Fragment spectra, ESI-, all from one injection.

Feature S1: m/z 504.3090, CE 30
59.0139 (23, C2H3O2-), 61.9883 (13), 288.0690 (11), 307.2639 (100, C20H35O2-), 367.0746 (10), 379.7359 (12), 501.8459 (12)
Assignment: Ion formula probably C25H47NO7P-. Class: Glycerophospholipids. Retention 3.6 min.

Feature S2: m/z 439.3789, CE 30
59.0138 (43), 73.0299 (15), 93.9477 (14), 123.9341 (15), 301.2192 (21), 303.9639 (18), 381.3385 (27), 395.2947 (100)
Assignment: Ion formula probably C27H51O4-. A better scan would help confirm this. The spectrum may be mixed. Retention 3.6 min.

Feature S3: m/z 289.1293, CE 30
59.0138 (100, C2H3O2-), 97.0662 (13, C6H9O-), 113.0608 (14, C6H9O2-), 210.9422 (13), 228.9769 (12), 289.1299 (32, precursor)
Assignment: Ion formula probably C13H21O7-. The spectrum may be mixed. Retention 3.6 min.

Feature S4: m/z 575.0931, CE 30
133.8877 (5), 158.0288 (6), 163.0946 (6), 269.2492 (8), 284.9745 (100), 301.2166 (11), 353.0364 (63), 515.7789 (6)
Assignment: Unassigned. The spectrum may be mixed. Retention 3.6 min.

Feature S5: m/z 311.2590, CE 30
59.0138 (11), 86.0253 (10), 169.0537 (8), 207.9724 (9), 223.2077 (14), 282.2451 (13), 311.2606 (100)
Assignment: Ion formula probably C19H35O3-. The spectrum may be mixed. Retention 3.6 min.

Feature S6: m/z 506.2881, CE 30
59.0139 (24, C2H3O2-), 61.9882 (36), 155.9181 (21), 225.0082 (25), 281.2483 (100, C18H33O2-), 284.9747 (55), 305.1183 (26), 452.8286 (24)
Assignment: The ion is C24H45NO8P-. Class: Glycerophospholipids. A better scan would help confirm this. Retention 3.6 min.

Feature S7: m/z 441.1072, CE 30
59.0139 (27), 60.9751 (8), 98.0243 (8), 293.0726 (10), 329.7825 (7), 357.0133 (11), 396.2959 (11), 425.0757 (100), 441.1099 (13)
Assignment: Ion formula probably C20H18ClN6O4-. A better scan would help confirm this. The spectrum may be mixed. Retention 3.6 min.

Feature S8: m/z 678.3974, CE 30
77.9880 (9), 100.9326 (11), 115.0400 (100, C5H7O3-), 130.8645 (11), 224.0700 (12, C7H15NO5P-), 281.2494 (45, C18H33O2-), 339.6765 (9), 448.2228 (10), 506.3292 (13), 594.6982 (10), 604.3597 (12)
Assignment: Ion formula probably C33H61NO11P-. Class: Glycerophospholipids. Retention 3.6 min.

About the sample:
Species: Caenorhabditis elegans
Instrument: Thermo Orbitrap ID-X Tribrid
Genotype: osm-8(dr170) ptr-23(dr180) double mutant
Method: negative mode lipidomics, C18
Material: whole worms (day 1 adults)
Time: day 1 adult
Medium: NGM plates with OP50, 51 mM NaCl
Sample: sample source: C.Elegans tissue
Study: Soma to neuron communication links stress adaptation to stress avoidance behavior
